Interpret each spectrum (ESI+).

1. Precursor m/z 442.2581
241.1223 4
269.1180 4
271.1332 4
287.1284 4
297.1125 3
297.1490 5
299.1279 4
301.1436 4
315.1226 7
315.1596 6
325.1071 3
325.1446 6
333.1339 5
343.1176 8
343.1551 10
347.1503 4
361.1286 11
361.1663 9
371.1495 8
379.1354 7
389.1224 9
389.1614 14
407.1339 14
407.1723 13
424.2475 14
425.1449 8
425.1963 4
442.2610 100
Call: Neutral losses: H2O to 424.2475. tR 4.6 min.

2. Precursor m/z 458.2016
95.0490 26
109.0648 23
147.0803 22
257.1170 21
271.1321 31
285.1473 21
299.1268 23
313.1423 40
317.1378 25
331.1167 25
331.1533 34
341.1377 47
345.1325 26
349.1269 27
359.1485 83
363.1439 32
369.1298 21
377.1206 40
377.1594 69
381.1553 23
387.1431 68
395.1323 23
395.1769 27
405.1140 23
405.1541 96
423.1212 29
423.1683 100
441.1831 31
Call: Composition C21H32NO10+; not identified further. tR 4.6 min.
Annotated peaks: m/z 405.1541 C21H25O8+ (loss of 2 H2O + NH3); m/z 395.1323 C19H23O9+ (loss of C2H9NO); m/z 387.1431 C21H23O7+ (loss of H9NO3); m/z 381.1553 C19H25O8+ (loss of C2H7NO2); m/z 377.1594 C20H25O7+ (loss of CH7NO3); m/z 363.1439 C19H23O7+ (loss of C2H9NO3); m/z 359.1485 C20H23O6+ (loss of CH9NO4); m/z 349.1269 C18H21O7+; m/z 345.1325 C19H21O6+; m/z 341.1377 C20H21O5+; m/z 331.1533 C19H23O5+; m/z 331.1167 C18H19O6+; m/z 317.1378 C18H21O5+; m/z 313.1423 C19H21O4+; m/z 299.1268 C18H19O4+; m/z 285.1473 C18H21O3+; m/z 147.0803 C10H11O+; m/z 109.0648 C7H9O+; m/z 95.0490 C6H7O+

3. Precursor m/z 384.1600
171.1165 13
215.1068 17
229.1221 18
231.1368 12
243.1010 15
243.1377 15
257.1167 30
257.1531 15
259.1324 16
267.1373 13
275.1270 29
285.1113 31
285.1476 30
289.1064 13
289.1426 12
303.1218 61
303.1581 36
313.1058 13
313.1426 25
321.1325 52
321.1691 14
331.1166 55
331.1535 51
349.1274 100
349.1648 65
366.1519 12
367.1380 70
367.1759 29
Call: Reads as calcium adduct ion (CaC13H32N2O6S+). tR 4.6 min.

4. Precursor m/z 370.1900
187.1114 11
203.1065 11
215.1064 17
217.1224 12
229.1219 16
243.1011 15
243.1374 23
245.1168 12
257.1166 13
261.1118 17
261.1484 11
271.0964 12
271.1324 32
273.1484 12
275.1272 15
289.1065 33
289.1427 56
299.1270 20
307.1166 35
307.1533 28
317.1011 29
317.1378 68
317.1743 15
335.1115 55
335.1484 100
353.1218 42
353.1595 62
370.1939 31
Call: Reads as calcium adduct ion (CaC17H32NO5+). tR 4.7 min.

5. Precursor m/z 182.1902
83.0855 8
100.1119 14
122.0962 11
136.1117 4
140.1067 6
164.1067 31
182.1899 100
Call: Composition C12H24N+; not identified further. tR 4.7 min.

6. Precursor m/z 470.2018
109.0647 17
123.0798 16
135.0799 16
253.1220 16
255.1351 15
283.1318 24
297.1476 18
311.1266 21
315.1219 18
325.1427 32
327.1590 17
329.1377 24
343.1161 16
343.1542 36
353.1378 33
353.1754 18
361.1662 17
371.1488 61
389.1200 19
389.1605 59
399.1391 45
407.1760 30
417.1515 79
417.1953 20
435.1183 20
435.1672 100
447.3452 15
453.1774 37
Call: Ion C22H32NO10+, likely [M+NH4]+ of C22H28O10; structure open. tR 4.7 min.

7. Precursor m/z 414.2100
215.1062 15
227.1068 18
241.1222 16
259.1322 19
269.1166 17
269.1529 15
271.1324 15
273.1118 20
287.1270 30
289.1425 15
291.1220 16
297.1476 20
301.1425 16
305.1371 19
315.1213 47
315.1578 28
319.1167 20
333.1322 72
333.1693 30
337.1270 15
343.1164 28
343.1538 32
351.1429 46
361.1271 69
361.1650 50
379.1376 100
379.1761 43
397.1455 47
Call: Ion C20H32NO8+, likely [M+NH4]+ of C20H28O8; structure open. tR 4.7 min.
Annotated peaks: m/z 361.1650 C20H25O6+ (loss of 2 H2O + NH3); m/z 351.1429 C18H23O7+ (loss of C2H9NO); m/z 343.1538 C20H23O5+ (loss of H9NO3); m/z 337.1270 C17H21O7+ (loss of C3H11NO); m/z 333.1693 C19H25O5+ (loss of CH7NO3); m/z 333.1322 C18H21O6+ (loss of C2H11NO2); m/z 319.1167 C17H19O6+ (loss of C3H13NO2); m/z 315.1578 C19H23O4+ (loss of CH9NO4); m/z 315.1213 C18H19O5+ (loss of C2H13NO3); m/z 305.1371 C17H21O5+; m/z 301.1425 C18H21O4+; m/z 297.1476 C19H21O3+; m/z 289.1425 C17H21O4+; m/z 287.1270 C17H19O4+; m/z 271.1324 C17H19O3+; m/z 269.1529 C18H21O2+; m/z 269.1166 C17H17O3+; m/z 227.1068 C15H15O2+; m/z 215.1062 C14H15O2+

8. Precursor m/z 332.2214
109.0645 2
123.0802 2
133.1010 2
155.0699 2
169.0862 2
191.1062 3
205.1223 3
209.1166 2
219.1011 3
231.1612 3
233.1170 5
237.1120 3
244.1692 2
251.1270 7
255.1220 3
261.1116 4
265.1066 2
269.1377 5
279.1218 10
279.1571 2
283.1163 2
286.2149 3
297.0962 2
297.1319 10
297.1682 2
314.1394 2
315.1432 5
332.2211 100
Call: Best ion formula, uncertain: C20H30NO3+. This scan alone may not settle the call. tR 4.8 min.
Annotated peaks: m/z 332.2211 precursor; m/z 286.2149 C19H28NO+ (loss of CH2O2); m/z 244.1692 C16H22NO+ (loss of C4H8O2); m/z 233.1170 C14H17O3+ (loss of C6H13N); m/z 231.1612 C15H21NO+•; m/z 219.1011 C13H15O3+; m/z 209.1166 C12H17O3+; m/z 205.1223 C13H17O2+; m/z 191.1062 C12H15O2+; m/z 169.0862 C9H13O3+; m/z 155.0699 C8H11O3+; m/z 123.0802 C8H11O+; m/z 109.0645 C7H9O+

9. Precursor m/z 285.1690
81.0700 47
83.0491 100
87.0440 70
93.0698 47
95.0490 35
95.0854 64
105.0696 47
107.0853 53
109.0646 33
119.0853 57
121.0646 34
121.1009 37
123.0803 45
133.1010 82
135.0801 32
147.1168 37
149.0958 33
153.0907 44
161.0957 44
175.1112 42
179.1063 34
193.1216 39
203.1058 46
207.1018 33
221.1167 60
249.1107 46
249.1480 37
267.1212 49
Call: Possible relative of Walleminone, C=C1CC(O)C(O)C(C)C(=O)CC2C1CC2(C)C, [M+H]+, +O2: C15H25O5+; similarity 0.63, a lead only. Candidate ion formulas, none certain: C15H25O5+, score 0.61. If C15H25O5+: peaks explained: 249.1480 C15H21O3+, 221.1167 C13H17O3+, 207.1018 C12H15O3+, 203.1058 C13H15O2+, 193.1216 C12H17O2+, 179.1063 C11H15O2+, 175.1112 C12H15O+, 153.0907 C9H13O2+, 149.0958 C10H13O+, 147.1168 C11H15+, 135.0801 C9H11O+, 123.0803 C8H11O+, 121.1009 C9H13+, 121.0646 C8H9O+, 119.0853 C9H11+, 109.0646 C7H9O+, 107.0853 C8H11+, 105.0696 C8H9+, 95.0854 C7H11+, 95.0490 C6H7O+, 93.0698 C7H9+, 87.0440 C4H7O2+, 83.0491 C5H7O+, 81.0700 C6H9+. Neutral losses: 2 H2O to 249.1480. tR 4.8 min.

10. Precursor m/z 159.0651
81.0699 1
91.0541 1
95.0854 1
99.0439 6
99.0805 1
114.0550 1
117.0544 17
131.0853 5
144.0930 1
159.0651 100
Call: Ion C7H11O4+, likely [M+H]+ of C7H10O4; structure open. tR 4.8 min.
Annotated peaks: m/z 159.0651 precursor; m/z 117.0544 C5H9O3+ (loss of C2H2O); m/z 99.0439 C5H7O2+ (loss of C2H4O2)

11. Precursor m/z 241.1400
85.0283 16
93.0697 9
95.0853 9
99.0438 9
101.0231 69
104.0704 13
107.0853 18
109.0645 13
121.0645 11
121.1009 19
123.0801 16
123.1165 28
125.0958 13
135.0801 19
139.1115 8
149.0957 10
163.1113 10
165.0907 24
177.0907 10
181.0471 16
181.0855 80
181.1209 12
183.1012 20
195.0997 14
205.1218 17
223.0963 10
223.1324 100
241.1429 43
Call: Small ions: 104.0704 C4H10NO2+. tR 4.9 min.

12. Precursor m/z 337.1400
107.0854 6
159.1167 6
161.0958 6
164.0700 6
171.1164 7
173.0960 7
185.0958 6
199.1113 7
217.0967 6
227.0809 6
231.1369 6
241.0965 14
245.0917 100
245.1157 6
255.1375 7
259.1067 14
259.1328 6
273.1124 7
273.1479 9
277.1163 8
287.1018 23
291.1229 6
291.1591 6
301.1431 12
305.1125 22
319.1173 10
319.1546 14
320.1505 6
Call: Small ions: 171.1164 C13H15+, 159.1167 C12H15+, 107.0854 C8H11+. tR 4.9 min.

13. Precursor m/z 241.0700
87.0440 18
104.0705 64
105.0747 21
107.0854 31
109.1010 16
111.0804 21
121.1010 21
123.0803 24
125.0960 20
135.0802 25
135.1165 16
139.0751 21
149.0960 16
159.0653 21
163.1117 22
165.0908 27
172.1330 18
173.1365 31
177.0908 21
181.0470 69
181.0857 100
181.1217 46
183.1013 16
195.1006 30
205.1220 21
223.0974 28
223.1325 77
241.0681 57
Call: Small ions: 135.0802 C9H11O+, 123.0803 C8H11O+, 111.0804 C7H11O+, 107.0854 C8H11+, 104.0705 C4H10NO2+, 87.0440 C4H7O2+. tR 4.9 min.

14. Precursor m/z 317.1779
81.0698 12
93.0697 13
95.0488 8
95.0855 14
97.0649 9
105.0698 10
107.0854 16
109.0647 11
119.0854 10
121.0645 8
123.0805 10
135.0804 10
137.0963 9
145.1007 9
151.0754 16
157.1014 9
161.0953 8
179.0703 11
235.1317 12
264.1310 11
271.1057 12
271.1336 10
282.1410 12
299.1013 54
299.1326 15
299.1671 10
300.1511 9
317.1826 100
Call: Neutral losses: NH3 to 300.1511, H2O to 299.1671, H2O + NH3 to 282.1410. Small ions: 157.1014 C12H13+, 137.0963 C9H13O+, 123.0805 C8H11O+, 119.0854 C9H11+, 109.0647 C7H9O+, 107.0854 C8H11+, 105.0698 C8H9+, 97.0649 C6H9O+, 95.0855 C7H11+, 95.0488 C6H7O+, 93.0697 C7H9+, 81.0698 C6H9+. tR 4.9 min.

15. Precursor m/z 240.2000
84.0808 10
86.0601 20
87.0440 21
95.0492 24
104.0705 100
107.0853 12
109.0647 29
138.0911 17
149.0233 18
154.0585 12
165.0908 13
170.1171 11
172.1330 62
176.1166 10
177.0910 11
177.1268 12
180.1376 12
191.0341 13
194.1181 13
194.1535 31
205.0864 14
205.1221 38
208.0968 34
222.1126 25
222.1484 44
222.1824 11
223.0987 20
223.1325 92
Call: Unassigned. tR 5.0 min.

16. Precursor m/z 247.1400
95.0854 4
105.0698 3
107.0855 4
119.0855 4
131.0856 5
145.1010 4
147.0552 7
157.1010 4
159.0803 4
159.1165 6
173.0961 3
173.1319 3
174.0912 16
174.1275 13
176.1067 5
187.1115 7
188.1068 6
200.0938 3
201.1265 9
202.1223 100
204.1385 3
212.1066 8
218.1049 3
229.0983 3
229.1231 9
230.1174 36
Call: Small ions: 174.1275 C12H16N+. tR 5.0 min.

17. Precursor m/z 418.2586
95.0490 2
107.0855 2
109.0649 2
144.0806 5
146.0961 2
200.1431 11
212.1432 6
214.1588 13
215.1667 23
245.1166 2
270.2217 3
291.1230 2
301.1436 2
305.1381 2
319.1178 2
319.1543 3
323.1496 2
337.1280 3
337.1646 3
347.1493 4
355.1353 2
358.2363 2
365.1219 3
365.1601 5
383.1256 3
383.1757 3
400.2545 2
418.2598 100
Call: Ion C24H36NO5+, likely [M+H]+ of C24H35NO5; structure open. tR 5.0 min.
Annotated peaks: m/z 418.2598 precursor; m/z 358.2363 C22H32NO3+ (loss of C2H4O2); m/z 319.1543 C18H23O5+ (loss of C6H13N); m/z 305.1381 C17H21O5+; m/z 301.1436 C18H21O4+; m/z 291.1230 C16H19O5+; m/z 270.2217 C19H28N+; m/z 245.1166 C15H17O3+; m/z 215.1667 C15H21N+•; m/z 214.1588 C15H20N+; m/z 212.1432 C15H18N+; m/z 200.1431 C14H18N+; m/z 146.0961 C10H12N+; m/z 144.0806 C10H10N+; m/z 109.0649 C7H9O+; m/z 107.0855 C8H11+; m/z 95.0490 C6H7O+

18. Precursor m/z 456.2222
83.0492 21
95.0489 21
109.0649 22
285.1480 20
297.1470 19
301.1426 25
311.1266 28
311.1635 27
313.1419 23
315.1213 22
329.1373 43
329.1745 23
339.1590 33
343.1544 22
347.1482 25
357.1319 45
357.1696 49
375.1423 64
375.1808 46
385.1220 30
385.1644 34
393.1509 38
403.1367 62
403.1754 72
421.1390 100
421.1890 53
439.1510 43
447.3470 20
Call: Ion C22H34NO9+, likely [M+NH4]+ of C22H30O9; structure open. tR 5.1 min.
Annotated peaks: m/z 403.1754 C22H27O7+ (loss of 2 H2O + NH3); m/z 385.1644 C22H25O6+ (loss of H9NO3); m/z 375.1808 C21H27O6+ (loss of CH7NO3); m/z 375.1423 C20H23O7+ (loss of C2H11NO2); m/z 357.1696 C21H25O5+ (loss of CH9NO4); m/z 357.1319 C20H21O6+ (loss of C2H13NO3); m/z 347.1482 C19H23O6+; m/z 343.1544 C20H23O5+; m/z 339.1590 C21H23O4+; m/z 329.1745 C20H25O4+; m/z 329.1373 C19H21O5+; m/z 313.1419 C19H21O4+; m/z 311.1635 C20H23O3+; m/z 311.1266 C19H19O4+; m/z 297.1470 C19H21O3+; m/z 109.0649 C7H9O+; m/z 95.0489 C6H7O+; m/z 83.0492 C5H7O+

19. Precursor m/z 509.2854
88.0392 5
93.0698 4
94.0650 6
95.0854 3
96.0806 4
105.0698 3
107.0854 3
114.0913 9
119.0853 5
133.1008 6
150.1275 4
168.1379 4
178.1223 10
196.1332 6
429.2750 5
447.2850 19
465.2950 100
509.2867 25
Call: Best ion formula, uncertain: C26H41N2O8+. tR 5.1 min.
Annotated peaks: m/z 509.2867 precursor; m/z 465.2950 C25H41N2O6+ (loss of CO2); m/z 447.2850 C25H39N2O5+ (loss of CH2O3); m/z 429.2750 C25H37N2O4+ (loss of CH4O4); m/z 196.1332 C11H18NO2+; m/z 178.1223 C11H16NO+; m/z 119.0853 C9H11+; m/z 114.0913 C6H12NO+; m/z 96.0806 C6H10N+; m/z 94.0650 C6H8N+; m/z 88.0392 C3H6NO2+
